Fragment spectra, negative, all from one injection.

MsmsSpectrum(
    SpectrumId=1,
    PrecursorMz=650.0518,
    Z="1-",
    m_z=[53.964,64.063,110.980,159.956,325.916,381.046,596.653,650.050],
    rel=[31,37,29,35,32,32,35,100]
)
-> Reads as inorganic or metal-containing ion. tR 0.1 min.

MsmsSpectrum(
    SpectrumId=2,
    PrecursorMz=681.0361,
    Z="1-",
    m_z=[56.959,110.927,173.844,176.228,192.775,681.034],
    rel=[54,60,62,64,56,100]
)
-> Reads as inorganic or metal-containing ion. tR 0.2 min.

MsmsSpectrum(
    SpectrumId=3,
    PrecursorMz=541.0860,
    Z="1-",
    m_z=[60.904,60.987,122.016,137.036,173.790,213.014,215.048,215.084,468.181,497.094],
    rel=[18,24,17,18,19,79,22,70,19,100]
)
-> Candidate ion formulas, none certain: C30H16F3N2O3S-, score 0.20. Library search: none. tR 0.5 min.

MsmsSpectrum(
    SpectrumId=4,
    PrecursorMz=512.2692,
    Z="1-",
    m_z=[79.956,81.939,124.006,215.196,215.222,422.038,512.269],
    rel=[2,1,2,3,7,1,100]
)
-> Tentative composition C26H42NO7S-. A better scan would help confirm this. tR 1.1 min.

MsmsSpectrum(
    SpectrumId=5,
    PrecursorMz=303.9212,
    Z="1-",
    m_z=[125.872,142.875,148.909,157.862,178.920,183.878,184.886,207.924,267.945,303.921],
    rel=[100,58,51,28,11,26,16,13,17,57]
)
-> Reads as inorganic or metal-containing ion. tR 1.1 min.

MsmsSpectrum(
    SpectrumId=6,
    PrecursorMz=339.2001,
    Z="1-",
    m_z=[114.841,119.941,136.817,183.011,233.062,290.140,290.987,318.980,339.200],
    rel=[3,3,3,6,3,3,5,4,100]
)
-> Tentative composition C19H31O3S-. This spectrum alone may not be enough to confirm it. tR 1.3 min.

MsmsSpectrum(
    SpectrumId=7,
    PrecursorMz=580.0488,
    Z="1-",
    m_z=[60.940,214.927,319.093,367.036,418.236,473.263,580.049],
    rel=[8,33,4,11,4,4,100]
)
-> No formula scored well. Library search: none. tR 1.4 min.

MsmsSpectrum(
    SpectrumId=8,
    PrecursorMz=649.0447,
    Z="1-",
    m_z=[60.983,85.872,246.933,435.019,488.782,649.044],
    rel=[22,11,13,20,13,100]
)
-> Reads as inorganic or metal-containing ion. tR 1.4 min.

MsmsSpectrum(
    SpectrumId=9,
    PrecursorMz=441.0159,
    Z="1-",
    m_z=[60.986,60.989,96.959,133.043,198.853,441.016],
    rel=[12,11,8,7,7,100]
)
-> Reads as inorganic or metal-containing ion. tR 2.0 min.

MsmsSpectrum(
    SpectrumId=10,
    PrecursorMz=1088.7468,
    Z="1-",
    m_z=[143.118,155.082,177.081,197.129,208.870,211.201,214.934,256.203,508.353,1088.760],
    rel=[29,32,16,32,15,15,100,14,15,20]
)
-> Tentative composition C55H98N11O11-. tR 2.0 min.

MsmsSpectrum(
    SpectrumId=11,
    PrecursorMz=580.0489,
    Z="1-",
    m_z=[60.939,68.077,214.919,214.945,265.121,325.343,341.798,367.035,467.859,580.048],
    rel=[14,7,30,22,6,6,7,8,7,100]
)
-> Reads as inorganic or metal-containing ion. tR 2.0 min.

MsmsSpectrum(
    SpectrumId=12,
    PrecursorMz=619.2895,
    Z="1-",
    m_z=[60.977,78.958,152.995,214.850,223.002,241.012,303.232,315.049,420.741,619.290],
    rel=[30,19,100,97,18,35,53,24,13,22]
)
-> The ion is C29H48O12P-. tR 2.1 min.

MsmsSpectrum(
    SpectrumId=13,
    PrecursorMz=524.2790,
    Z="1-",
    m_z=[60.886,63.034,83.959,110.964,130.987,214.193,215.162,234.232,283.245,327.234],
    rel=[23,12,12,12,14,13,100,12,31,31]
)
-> Tentative composition C27H43NO7P-. Much of the strong signal is not assigned to this ion. tR 2.2 min.

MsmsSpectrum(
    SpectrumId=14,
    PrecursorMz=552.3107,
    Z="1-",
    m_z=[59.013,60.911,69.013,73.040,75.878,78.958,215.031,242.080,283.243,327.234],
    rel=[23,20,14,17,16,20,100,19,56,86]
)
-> The ion is C29H47NO7P-. A better scan would help confirm this. tR 2.3 min.

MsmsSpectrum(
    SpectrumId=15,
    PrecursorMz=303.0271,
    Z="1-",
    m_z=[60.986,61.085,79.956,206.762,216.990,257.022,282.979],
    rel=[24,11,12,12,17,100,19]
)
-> Neutral losses: CH2O2 to 257.022. Candidate ion formulas, none certain: C14H11N2O2S2-, score 0.45. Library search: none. tR 2.6 min.

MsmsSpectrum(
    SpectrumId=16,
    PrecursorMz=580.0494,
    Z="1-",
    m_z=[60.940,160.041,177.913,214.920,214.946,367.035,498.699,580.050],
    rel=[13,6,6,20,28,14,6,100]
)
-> Reads as inorganic or metal-containing ion. tR 2.7 min.

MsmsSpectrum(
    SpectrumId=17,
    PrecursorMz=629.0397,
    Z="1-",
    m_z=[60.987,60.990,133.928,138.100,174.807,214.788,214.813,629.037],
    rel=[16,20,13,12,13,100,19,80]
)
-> Reads as inorganic or metal-containing ion. tR 2.9 min.

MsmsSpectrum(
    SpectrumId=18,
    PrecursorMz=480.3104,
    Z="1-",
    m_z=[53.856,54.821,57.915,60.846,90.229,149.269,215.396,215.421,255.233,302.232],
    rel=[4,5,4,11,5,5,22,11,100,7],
    ion=["","","","","","","","","C16H31O2-",""]
)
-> Tentative composition C23H47NO7P-. tR 3.0 min.
Structure candidates for C23H48NO7P [M-H]-, most likely first: CCCCCCCCCCCCCCCC(=O)OCC(O)COP(=O)(O)OCCN(C)C: 0.22 | CCCCCCCCCCCCCCCC(=O)OC(COCC)COP(=O)(O)OCCN: 0.05 | none of these: 0.73

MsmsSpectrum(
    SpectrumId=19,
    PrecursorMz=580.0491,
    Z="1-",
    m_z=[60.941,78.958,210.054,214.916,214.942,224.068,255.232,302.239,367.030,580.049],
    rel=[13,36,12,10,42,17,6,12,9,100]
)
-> Reads as inorganic or metal-containing ion. A better scan would help confirm this. The spectrum may be mixed. tR 3.2 min.

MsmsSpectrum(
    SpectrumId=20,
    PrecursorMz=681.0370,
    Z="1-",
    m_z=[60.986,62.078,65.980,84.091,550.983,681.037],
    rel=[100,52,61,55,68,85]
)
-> Reads as inorganic or metal-containing ion. tR 3.7 min.

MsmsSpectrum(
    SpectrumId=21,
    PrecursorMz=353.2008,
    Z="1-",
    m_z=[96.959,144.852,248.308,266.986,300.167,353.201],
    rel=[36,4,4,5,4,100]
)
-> The ion is C16H33O6S-. Another ion of the same compound would help confirm this. tR 3.8 min.

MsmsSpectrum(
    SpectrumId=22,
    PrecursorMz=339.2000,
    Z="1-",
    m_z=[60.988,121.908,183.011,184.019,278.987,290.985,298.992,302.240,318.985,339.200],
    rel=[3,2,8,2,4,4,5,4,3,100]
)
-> Likely formula C19H32O3S ([M-H]-, ion C19H31O3S-). tR 3.8 min.

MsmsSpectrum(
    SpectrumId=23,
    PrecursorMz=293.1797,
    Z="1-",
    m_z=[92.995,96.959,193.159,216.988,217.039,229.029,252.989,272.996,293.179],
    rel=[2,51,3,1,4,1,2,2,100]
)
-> Likely formula C14H30O4S ([M-H]-, ion C14H29O4S-). tR 4.0 min.

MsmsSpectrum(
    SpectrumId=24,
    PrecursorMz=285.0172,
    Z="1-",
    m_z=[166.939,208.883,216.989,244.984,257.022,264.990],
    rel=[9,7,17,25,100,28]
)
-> Neutral losses: CO to 257.022. Candidate ion formulas, none certain: C11H10O7P-, score 0.70. Top candidate: [M-H]- of C11H11O7P. Assuming C11H10O7P-: main product ions: 257.022 C10H10O6P-, 166.939 C2O7P-. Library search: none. tR 4.0 min.

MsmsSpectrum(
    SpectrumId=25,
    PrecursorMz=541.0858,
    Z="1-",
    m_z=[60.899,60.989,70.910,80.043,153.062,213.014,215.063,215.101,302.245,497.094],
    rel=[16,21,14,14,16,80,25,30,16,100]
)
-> Candidate ion formulas, none certain: C30H16F3N2O3S-, score 0.24. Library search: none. tR 4.9 min.

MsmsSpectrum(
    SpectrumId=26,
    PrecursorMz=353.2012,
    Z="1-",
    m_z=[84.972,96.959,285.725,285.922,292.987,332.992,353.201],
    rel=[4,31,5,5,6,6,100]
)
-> Tentative composition C16H33O6S-. Another ion of the same compound would help confirm this. tR 5.4 min.

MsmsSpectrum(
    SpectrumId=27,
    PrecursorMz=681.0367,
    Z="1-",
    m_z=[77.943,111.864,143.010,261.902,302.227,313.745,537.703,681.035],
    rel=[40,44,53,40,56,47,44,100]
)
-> Reads as inorganic or metal-containing ion. tR 6.2 min.

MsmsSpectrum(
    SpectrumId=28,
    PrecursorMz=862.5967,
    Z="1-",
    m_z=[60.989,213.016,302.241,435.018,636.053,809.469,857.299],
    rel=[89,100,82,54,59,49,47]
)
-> Tentative composition C49H85NO9P-. The spectrum may be mixed. tR 6.4 min.

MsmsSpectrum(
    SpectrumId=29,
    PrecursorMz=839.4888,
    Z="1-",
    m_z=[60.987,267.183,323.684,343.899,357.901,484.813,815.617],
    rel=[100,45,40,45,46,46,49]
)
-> The ion is C48H72O10P-. A better scan would help confirm this. Much of the strong signal is not assigned to this ion. tR 6.7 min.

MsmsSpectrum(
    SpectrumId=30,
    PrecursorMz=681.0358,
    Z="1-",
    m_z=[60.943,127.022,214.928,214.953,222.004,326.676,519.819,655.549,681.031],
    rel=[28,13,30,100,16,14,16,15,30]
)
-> Reads as inorganic or metal-containing ion. tR 6.8 min.

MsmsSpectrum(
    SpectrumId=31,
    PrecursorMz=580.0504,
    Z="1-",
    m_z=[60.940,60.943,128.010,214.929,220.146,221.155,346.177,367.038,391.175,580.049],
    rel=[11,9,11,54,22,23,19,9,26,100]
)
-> Reads as inorganic or metal-containing ion. A better scan would help confirm this. The spectrum may be mixed. tR 6.8 min.

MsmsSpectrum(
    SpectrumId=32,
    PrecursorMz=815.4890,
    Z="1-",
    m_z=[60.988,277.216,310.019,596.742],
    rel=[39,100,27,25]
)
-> Tentative composition C46H72O10P-. tR 7.0 min.

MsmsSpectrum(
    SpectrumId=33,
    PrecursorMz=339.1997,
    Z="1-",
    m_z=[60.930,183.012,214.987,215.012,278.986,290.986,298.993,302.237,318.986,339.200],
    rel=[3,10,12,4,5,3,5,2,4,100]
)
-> Tentative composition C19H31O3S-. A better scan would help confirm this. tR 7.4 min.

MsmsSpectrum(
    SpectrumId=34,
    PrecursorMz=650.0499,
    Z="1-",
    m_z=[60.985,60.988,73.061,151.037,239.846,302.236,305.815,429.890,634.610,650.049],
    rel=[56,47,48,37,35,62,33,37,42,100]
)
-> Reads as inorganic or metal-containing ion. tR 7.5 min.

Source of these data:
Organism or sample type: Mus musculus
Instrument: Thermo Q Exactive HF-X Orbitrap
Study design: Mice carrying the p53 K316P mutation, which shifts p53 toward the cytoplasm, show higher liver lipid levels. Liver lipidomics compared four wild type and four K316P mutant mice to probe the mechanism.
Sample: strain: C57BL/6J; method: reversed phase C18 lipidomics, positive/negative switching; genotype: wild type; material: liver; extract: water/methanol/MTBE liquid-liquid partition
Title: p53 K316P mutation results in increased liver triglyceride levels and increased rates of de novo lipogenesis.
